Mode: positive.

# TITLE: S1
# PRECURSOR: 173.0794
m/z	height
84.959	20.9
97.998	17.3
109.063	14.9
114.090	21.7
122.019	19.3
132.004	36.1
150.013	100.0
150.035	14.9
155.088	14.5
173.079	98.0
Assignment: Neutral losses: CH2O2 + H2O to 109.063. tR 54 s.

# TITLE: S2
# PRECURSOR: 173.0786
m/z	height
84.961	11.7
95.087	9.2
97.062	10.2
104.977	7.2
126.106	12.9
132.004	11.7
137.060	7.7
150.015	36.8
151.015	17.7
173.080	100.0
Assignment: No confident match or formula. tR 56 s.

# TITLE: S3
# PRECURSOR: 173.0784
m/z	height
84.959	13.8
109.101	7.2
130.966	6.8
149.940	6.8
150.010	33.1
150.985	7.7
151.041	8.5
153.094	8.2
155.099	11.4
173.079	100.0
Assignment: No confident match or formula. tR 56 s.

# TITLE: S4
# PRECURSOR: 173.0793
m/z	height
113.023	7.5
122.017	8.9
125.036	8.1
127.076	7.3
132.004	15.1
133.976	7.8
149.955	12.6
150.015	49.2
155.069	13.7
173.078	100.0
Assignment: Tentative composition C6H14NaO4+. The call may need more than this one scan. tR 58 s.

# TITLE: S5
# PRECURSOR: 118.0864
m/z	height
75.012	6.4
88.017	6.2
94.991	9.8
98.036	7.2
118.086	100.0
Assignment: Ion formula C5H12NO2+; adduct and structure open. tR 63 s.

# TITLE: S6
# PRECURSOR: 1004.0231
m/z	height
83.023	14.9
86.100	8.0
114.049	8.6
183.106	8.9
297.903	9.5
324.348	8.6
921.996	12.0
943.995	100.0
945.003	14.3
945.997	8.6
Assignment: Neutral losses: C2H4O2 to 943.995. Fragments with one fitting formula: 83.023 C3H3N2O+. tR 69 s.

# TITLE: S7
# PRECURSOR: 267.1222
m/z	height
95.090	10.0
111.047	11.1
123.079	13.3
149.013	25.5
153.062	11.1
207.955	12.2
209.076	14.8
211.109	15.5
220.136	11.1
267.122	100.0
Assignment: Tentative composition C12H20NaO5+. The call may need more than this one scan. tR 82 s.

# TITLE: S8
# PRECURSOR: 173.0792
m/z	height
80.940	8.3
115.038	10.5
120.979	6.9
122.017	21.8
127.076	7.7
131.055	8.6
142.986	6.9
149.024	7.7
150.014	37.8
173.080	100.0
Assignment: Fragments with one fitting formula: 115.038 C5H7O3+. tR 91 s.

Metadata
MS platform: maXis
Study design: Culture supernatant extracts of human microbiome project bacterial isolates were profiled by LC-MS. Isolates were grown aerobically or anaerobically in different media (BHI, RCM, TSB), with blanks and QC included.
Run type: blank
Method: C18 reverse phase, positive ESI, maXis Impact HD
Study: HMP cultures full set
MassIVE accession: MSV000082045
